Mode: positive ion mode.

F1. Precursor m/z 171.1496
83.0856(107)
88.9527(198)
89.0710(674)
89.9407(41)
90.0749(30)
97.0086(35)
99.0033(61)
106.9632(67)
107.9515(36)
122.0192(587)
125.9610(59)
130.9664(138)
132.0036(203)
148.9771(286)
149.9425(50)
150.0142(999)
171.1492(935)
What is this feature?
Tentative composition C9H19N2O+. This spectrum alone may not be enough to confirm it. Much of the strong signal is not assigned to this ion. Observed at 222 s.

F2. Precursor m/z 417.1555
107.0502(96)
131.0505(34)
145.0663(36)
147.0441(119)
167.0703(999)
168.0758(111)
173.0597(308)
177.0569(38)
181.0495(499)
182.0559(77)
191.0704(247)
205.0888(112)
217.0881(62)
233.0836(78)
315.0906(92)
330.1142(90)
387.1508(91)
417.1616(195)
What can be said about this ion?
Composition C22H25O8+; not identified further. A better scan would help confirm this. Confidence 0.92. Observed at 219 s.
Candidates, with the chance of each: Ciwujiatone, COc1cc(C(=O)C2COC(c3cc(OC)c(O)c(OC)c3)C2CO)cc(OC)c1O as [M+H-H2O]+ (0.19); COc1cc(C2OCC3C(c4cc(OC)c5c(c4)OCO5)OCC23)cc(OC)c1O as [M+H]+ (0.11); COc1cc(C2OCC3C(c4cc(OC)c(O)c(OC)c4)OCC23)cc(C=O)c1O as [M+H]+ (0.05); other (0.65)

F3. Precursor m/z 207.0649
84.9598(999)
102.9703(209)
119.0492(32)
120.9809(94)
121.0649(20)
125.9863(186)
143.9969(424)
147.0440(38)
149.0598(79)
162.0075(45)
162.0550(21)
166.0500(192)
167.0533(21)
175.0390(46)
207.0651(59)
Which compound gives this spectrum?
Reads as calcium adduct ion (CaC5H15N2O4+). Confidence 0.87. Observed at 219 s.

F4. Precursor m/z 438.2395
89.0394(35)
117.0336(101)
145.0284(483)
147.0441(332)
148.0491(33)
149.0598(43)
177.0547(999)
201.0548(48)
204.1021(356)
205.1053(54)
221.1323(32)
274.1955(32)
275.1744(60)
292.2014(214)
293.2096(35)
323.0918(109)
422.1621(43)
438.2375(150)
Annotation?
Tentatively Dicoumaroyl Spermidine, O=C(C=Cc1ccc(O)cc1)NCCCCNCCCNC(=O)C=Cc1ccc(O)cc1 (C25H31N3O4, [M+H]+). Confidence 0.55. Observed at 209 s.
Candidates for C25H31N3O4 [M+H]+, with the chance of each: Dicoumaroyl Spermidine, O=C(C=Cc1ccc(O)cc1)NCCCCNCCCNC(=O)C=Cc1ccc(O)cc1 (0.55); NCCCNCCCCN(C(=O)C=Cc1ccc(O)cc1)C(=O)C=Cc1ccc(O)cc1 (0.04); other (0.41)

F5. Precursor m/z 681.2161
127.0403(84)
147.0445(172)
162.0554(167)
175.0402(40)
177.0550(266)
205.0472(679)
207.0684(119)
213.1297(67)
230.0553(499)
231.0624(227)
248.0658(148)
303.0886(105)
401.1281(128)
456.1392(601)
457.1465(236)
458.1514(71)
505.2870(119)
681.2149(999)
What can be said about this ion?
Likely formula C33H38O14 ([M+Na]+, ion C33H38NaO14+). A better scan would help confirm this. Confidence 0.90. Observed at 204 s.

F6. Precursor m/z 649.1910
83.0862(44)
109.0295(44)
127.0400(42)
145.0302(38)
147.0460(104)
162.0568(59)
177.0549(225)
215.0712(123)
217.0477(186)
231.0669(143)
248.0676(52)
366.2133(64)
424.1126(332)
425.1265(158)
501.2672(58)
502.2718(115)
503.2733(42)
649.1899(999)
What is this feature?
Tentative composition C32H34NaO13+. Confidence 0.56. Observed at 226 s.

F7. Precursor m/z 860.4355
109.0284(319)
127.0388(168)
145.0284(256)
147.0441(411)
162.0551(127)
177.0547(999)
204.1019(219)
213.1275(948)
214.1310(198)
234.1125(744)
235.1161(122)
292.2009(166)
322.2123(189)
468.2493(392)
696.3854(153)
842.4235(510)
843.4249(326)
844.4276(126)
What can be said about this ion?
Mass differences fit H2O to 842.4235. Formula: undetermined. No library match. Observed at 211 s.

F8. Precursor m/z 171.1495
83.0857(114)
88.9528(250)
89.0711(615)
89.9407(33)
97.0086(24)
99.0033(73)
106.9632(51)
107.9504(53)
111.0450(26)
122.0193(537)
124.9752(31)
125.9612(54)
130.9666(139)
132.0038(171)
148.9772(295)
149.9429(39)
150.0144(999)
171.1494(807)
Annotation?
Tentative composition C9H19N2O+. This spectrum alone may not be enough to confirm it. Much of the strong signal is not assigned to this ion. Observed at 216 s.

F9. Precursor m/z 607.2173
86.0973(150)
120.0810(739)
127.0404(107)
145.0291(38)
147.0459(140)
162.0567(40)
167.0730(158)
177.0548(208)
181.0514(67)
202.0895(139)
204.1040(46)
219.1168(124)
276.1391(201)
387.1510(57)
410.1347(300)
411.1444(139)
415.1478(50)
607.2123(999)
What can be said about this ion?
Low-mass fragments fit 120.0810 C8H10N+, 86.0973 C5H12N+. Formula: undetermined. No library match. Observed at 216 s.

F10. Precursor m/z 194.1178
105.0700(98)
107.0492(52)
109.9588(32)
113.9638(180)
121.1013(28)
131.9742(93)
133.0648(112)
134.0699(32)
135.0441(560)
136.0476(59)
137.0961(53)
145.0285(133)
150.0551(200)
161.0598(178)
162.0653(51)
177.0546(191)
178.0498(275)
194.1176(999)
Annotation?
Mass differences fit C3H9N to 135.0441. Tentative composition C11H16NO2+. Observed at 204 s.

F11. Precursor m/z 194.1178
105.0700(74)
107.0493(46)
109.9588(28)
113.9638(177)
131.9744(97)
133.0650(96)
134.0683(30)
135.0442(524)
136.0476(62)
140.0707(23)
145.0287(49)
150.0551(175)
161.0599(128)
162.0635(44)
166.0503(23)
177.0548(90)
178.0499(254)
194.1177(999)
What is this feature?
Mass differences fit C3H9N to 135.0442. Likely formula C11H15NO2 ([M+H]+, ion C11H16NO2+). Confidence 0.71. Observed at 217 s.

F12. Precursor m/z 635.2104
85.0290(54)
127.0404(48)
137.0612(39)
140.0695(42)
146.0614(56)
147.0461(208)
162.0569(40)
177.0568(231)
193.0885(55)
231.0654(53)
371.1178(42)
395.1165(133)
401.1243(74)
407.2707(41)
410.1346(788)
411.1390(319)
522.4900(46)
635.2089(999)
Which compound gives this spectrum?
Likely formula C32H36O12 ([M+Na]+, ion C32H36NaO12+). Confidence 0.85. Observed at 222 s.

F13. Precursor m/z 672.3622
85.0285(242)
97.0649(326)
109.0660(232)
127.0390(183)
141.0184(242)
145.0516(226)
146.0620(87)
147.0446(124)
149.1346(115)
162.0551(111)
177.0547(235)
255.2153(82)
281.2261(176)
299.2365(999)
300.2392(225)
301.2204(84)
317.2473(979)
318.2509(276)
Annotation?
Tentative composition C33H54NO13+. A better scan would help confirm this. Confidence 0.78. Observed at 205 s.

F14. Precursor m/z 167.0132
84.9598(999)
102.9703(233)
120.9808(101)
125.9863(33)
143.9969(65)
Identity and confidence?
Likely inorganic or metal-containing ion. Confidence 0.80. Observed at 220 s.

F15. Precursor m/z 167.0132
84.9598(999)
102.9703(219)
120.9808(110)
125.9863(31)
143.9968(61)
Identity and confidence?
Likely inorganic or metal-containing ion. Confidence 0.80. Observed at 206 s.

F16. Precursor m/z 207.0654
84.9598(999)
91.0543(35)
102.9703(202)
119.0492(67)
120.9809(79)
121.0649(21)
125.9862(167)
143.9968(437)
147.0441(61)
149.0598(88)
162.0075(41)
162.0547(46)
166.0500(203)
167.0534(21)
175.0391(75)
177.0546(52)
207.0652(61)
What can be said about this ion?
Reads as calcium adduct ion (CaC5H15N2O4+). Confidence 0.87. Observed at 207 s.

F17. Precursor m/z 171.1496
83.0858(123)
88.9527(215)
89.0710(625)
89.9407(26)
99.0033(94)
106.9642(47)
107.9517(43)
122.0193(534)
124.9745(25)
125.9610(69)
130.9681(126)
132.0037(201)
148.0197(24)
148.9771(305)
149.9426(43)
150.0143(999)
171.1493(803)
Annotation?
Tentative composition C9H19N2O+. This spectrum alone may not be enough to confirm it. Much of the strong signal is not assigned to this ion. Observed at 208 s.

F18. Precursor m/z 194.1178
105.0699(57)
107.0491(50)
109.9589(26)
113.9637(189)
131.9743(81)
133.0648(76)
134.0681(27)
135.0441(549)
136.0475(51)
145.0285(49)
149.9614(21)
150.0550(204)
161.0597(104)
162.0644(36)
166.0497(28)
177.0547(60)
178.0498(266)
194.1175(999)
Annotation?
Mass differences fit C3H9N to 135.0441. Likely formula C11H15NO2 ([M+H]+, ion C11H16NO2+). Confidence 0.72. Observed at 223 s.

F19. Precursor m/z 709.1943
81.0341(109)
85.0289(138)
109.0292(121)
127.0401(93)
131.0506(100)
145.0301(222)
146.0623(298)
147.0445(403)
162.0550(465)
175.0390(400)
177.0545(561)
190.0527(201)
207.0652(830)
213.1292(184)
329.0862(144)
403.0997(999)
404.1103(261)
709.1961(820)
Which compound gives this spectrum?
Likely formula C30H38O18 ([M+Na]+, ion C30H38NaO18+). A better scan would help confirm this. Confidence 0.76. Observed at 204 s.

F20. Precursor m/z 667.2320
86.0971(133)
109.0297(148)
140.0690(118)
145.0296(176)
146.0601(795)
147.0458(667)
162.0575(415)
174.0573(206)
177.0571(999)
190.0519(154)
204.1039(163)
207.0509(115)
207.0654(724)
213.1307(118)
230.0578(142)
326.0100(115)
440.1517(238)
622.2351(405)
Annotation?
Low-mass fragments fit 86.0971 C5H12N+. Formula: undetermined. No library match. Observed at 212 s.

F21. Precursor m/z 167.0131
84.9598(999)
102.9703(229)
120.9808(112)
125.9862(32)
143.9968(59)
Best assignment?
Likely inorganic or metal-containing ion. Confidence 0.80. Observed at 214 s.

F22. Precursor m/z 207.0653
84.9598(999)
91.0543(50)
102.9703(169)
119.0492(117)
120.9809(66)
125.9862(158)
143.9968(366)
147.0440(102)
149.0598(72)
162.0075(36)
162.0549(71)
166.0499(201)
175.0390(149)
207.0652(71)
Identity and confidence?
Reads as calcium adduct ion (CaC5H15N2O4+). May be an in-source fragment. Confidence 0.87. Observed at 200 s.

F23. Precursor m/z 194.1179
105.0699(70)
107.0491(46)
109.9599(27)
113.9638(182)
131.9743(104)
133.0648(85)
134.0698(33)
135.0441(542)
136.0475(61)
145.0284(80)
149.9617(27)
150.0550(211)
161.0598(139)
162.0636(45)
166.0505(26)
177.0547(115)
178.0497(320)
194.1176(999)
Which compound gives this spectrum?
Mass differences fit C3H9N to 135.0441. Likely formula C11H15NO2 ([M+H]+, ion C11H16NO2+). Observed at 211 s.

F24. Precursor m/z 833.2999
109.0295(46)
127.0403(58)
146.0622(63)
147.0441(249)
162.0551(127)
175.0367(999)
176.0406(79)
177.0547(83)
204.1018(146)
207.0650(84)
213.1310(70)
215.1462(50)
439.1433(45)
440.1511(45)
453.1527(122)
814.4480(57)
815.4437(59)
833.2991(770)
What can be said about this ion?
Likely formula C42H50O16 ([M+Na]+, ion C42H50NaO16+). A better scan would help confirm this. Confidence 0.79. Observed at 212 s.
Candidates for C42H50O16 [M+Na]+, with the chance of each: COc1cc(C(O)C(CO)Oc2c(OC)cc(C3OCC4C(c5cc(OC)c(OC(CO)C(O)c6ccc(O)c(OC)c6)c(OC)c5)OCC34)cc2OC)ccc1O (0.16); COc1cc(C(O)C(CO)Oc2ccc(C(O)C(CO)Oc3c(OC)cc(C4OCC5C(c6cc(OC)c(O)c(OC)c6)OCC45)cc3OC)cc2OC)ccc1O (0.04); COc1cc(C(O)C(CO)Oc2c(OC)cc(C(O)C(CO)Oc3c(OC)cc(C4Oc5c(OC)cc(C=CCO)cc5C4CO)cc3OC)cc2OC)ccc1O (0.03); COc1cc(C(O)C(CO)Oc2c(OC)cc(C3OCC4C(c5cc(OC)c(OC(CO)C(O)c6cccc(O)c6OC)c(OC)c5)OCC34)cc2OC)ccc1O (0.03); other (0.74)

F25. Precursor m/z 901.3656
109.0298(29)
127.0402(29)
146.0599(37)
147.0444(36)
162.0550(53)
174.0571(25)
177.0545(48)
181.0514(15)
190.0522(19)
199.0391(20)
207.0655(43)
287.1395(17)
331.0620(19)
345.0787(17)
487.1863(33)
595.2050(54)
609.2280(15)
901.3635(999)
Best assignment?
Tentative composition C48H54N4NaO12+. This ion alone may not settle the call. Confidence 0.71. Observed at 210 s.

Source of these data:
Species: Zea mays with Bacillus subtilis
MS platform: Q-Exactive
Preparation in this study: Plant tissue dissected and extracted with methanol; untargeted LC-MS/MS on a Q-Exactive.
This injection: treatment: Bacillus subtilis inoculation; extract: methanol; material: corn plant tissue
Title: Corn-Bacillus Interaction V
Tags: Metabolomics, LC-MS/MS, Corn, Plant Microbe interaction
